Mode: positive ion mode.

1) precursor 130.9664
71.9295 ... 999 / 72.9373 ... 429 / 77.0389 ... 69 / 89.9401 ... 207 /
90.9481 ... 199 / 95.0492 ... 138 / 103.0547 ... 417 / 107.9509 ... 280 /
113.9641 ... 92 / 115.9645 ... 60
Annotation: Reads as inorganic or metal-containing ion. (p = 0.80). RT = 9.9 min

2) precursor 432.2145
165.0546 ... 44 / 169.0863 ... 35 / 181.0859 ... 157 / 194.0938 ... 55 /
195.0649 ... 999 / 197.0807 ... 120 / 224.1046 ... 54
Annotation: Formula candidates: C20H35NO7P+ 0.49; C25H31NNaO4+ 0.11. RT = 9.9 min

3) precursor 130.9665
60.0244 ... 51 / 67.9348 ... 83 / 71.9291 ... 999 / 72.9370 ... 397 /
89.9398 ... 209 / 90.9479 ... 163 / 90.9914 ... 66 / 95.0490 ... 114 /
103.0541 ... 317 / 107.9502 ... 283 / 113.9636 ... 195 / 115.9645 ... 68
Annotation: Reads as inorganic or metal-containing ion. (p = 0.80). RT = 10.1 min

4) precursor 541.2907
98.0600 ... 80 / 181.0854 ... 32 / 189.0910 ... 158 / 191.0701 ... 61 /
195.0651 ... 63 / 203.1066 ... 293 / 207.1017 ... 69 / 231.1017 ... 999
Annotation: Tentative composition C30H41N2O7+. (p = 0.78). RT = 9.9 min.
Peak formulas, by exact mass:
98.0600 = C5H8NO+
189.0910 = C12H13O2+
191.0701 = C11H11O3+
195.0651 = C10H11O4+
203.1066 = C13H15O2+
207.1017 = C12H15O3+
231.1017 = C14H15O3+

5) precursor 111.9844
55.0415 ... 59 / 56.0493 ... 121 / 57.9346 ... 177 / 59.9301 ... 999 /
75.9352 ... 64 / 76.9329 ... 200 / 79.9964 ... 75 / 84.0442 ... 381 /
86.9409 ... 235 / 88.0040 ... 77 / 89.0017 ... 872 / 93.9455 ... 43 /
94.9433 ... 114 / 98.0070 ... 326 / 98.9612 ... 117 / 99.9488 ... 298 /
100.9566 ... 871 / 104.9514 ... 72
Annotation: Reads as inorganic or metal-containing ion. (p = 0.80). RT = 10.0 min

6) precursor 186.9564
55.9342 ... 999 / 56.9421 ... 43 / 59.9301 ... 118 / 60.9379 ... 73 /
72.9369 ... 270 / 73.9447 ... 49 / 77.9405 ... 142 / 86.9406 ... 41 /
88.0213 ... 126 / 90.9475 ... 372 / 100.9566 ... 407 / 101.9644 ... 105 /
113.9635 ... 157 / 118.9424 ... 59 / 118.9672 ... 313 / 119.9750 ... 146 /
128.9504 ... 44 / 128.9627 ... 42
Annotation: Reads as inorganic or metal-containing ion. (p = 0.80). RT = 9.8 min

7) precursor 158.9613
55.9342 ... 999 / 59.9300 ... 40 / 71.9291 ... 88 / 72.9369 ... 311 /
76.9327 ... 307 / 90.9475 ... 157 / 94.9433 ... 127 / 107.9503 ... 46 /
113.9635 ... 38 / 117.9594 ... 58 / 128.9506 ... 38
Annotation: Reads as inorganic or metal-containing ion. (p = 0.80). RT = 9.7 min

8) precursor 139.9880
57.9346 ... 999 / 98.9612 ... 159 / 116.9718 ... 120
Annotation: Reads as inorganic or metal-containing ion. (p = 0.80). RT = 10.0 min

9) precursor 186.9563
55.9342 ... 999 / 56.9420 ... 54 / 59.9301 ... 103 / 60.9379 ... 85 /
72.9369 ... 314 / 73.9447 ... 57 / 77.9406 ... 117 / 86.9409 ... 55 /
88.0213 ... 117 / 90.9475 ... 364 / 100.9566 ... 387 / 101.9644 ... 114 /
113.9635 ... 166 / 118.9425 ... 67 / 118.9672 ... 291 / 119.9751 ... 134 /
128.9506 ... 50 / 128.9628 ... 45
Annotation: Reads as inorganic or metal-containing ion. (p = 0.80). RT = 10.0 min

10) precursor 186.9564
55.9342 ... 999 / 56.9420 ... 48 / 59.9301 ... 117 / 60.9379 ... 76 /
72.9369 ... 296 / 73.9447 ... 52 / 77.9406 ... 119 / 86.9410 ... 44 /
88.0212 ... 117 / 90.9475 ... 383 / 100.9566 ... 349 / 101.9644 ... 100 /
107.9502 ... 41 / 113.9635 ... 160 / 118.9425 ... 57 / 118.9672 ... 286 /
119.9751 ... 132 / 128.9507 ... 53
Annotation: Reads as inorganic or metal-containing ion. (p = 0.80). RT = 9.9 min

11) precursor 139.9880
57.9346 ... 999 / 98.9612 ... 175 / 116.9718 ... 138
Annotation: Reads as inorganic or metal-containing ion. (p = 0.80). RT = 10.1 min

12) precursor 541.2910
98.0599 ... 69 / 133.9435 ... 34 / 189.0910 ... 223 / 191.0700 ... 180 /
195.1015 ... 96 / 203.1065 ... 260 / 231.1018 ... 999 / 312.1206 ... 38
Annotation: C30H41N2O7+; most likely C30H40N2O7 as [M+H]+. No structure assigned. (p = 0.77). RT = 9.7 min.
Peak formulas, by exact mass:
98.0599 = C5H8NO+
189.0910 = C12H13O2+
191.0700 = C11H11O3+
195.1015 = C11H15O3+
203.1065 = C13H15O2+
231.1018 = C14H15O3+

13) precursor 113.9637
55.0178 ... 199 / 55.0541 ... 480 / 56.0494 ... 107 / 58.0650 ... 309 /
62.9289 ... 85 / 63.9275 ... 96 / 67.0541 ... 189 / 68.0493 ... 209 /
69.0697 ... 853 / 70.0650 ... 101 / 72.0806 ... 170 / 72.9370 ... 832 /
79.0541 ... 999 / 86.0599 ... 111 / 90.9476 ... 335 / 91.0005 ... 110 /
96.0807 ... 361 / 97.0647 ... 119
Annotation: Unassigned. RT = 10.0 min

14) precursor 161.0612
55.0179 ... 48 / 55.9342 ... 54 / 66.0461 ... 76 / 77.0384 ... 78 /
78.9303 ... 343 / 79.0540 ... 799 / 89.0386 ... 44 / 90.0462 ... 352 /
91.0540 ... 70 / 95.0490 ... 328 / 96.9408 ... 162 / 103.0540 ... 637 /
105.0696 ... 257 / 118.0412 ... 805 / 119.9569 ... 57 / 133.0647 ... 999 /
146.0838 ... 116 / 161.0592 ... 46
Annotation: Low-mass fragments fit 105.0696 C8H9+, 103.0540 C8H7+, 95.0490 C6H7O+, 91.0540 C7H7+, 79.0540 C6H7+, 77.0384 C6H5+. RT = 10.0 min

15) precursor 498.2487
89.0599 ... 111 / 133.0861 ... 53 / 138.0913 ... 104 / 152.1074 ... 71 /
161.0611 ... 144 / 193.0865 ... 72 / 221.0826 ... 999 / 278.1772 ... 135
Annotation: Tentative composition C26H37NNaO7+. This ion alone may not settle the call. (p = 0.64). RT = 9.9 min.
Peak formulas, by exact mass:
138.0913 = C8H12NO+
152.1074 = C9H14NO+
193.0865 = C11H13O3+
221.0826 = C15H11NO+•

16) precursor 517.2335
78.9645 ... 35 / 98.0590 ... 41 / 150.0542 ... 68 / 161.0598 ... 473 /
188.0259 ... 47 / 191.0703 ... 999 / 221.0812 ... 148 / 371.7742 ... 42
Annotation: Tentative composition C30H33N2O6+. (p = 0.74). RT = 9.9 min.
Peak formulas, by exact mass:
98.0590 = C5H8NO+
150.0542 = C8H8NO2+
161.0598 = C10H9O2+
191.0703 = C11H11O3+
221.0812 = C12H13O4+

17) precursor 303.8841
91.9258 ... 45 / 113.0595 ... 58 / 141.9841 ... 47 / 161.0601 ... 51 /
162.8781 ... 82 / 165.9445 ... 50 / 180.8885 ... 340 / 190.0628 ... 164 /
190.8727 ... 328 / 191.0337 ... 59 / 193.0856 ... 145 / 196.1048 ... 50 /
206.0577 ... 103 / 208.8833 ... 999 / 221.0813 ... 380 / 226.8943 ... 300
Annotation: Reads as inorganic or metal-containing ion. (p = 0.80). RT = 9.9 min

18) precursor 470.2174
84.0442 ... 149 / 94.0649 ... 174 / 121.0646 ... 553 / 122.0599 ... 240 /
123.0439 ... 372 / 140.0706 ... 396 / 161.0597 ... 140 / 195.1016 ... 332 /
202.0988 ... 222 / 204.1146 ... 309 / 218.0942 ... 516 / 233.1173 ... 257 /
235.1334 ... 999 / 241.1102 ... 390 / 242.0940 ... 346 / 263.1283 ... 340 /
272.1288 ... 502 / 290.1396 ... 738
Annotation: Tentative composition C26H32NO7+. (p = 0.63). RT = 9.8 min.
Peak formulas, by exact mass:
84.0442 = C4H6NO+
94.0649 = C6H8N+
121.0646 = C8H9O+
122.0599 = C7H8NO+
123.0439 = C7H7O2+
140.0706 = C7H10NO2+
161.0597 = C10H9O2+
195.1016 = C11H15O3+
202.0988 = C13H14O2+•
204.1146 = C13H16O2+•
218.0942 = C13H14O3+•
233.1173 = C14H17O3+
235.1334 = C14H19O3+
241.1102 = C15H15NO2+•
242.0940 = C15H14O3+•
263.1283 = C15H19O4+

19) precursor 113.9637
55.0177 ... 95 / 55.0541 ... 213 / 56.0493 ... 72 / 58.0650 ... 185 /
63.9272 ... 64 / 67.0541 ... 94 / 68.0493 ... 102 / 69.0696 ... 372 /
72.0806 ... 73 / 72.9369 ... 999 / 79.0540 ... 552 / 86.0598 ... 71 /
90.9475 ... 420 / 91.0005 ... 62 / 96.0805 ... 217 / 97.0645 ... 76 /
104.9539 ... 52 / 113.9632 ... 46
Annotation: Unknown. RT = 9.8 min

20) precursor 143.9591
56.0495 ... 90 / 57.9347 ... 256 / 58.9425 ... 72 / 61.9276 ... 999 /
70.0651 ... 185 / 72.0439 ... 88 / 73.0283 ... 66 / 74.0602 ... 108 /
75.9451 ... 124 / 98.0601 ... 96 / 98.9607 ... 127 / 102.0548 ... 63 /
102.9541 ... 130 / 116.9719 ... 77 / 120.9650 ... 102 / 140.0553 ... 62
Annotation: Reads as inorganic or metal-containing ion. (p = 0.80). RT = 10.1 min

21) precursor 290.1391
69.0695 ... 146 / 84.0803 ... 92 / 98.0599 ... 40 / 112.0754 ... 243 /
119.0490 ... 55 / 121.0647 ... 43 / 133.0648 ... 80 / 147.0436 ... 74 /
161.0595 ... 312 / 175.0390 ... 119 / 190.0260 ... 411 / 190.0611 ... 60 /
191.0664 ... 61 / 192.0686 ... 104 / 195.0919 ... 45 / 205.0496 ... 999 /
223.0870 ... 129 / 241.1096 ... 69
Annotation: Tentatively COc1cc2c(cc1C=CC(=O)N1CCCCC1)OCO2 or a related isomer (C16H19NO4, [M+H]+). (p = 0.52). RT = 10.0 min.
Peak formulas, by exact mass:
69.0695 = C5H9+
84.0803 = C5H10N+
112.0754 = C6H10NO+
119.0490 = C8H7O+
121.0647 = C8H9O+
133.0648 = C9H9O+
147.0436 = C9H7O2+
161.0595 = C10H9O2+
175.0390 = C10H7O3+
190.0260 = C10H6O4+•
205.0496 = C11H9O4+
Chance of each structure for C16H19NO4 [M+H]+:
COc1cc2c(cc1C=CC(=O)N1CCCCC1)OCO2 39%
COc1cc(C=CC(=O)N2CCCCC2)cc2c1OCO2 4%
something else 57%

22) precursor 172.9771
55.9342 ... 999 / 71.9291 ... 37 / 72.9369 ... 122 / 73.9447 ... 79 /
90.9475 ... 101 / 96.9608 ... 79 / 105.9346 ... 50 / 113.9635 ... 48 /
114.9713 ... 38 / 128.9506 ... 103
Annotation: Reads as inorganic or metal-containing ion. (p = 0.80). RT = 9.9 min

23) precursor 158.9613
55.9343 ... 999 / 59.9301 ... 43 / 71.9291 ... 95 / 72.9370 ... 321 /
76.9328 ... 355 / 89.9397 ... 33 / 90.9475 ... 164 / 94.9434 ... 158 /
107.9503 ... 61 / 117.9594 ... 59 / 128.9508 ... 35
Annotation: Reads as inorganic or metal-containing ion. (p = 0.80). RT = 10.0 min

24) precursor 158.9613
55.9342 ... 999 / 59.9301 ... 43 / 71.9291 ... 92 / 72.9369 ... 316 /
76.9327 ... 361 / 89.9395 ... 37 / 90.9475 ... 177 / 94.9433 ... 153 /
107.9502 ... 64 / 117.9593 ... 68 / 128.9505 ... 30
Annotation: Reads as inorganic or metal-containing ion. (p = 0.80). RT = 10.1 min

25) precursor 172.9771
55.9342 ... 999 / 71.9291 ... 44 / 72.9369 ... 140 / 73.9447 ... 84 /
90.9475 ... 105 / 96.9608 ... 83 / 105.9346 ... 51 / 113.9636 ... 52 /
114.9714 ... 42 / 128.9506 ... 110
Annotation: Reads as inorganic or metal-containing ion. (p = 0.80). RT = 9.7 min

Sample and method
Source: Piper
MS platform: Orbitrap ID-X
Preparation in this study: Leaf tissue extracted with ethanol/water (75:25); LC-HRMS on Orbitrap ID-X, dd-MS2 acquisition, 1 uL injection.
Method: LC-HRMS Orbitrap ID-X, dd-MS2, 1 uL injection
Material: leaf
Extract: ethanol/water 75:25
Study: Piper Plants LC-HRMS Screening
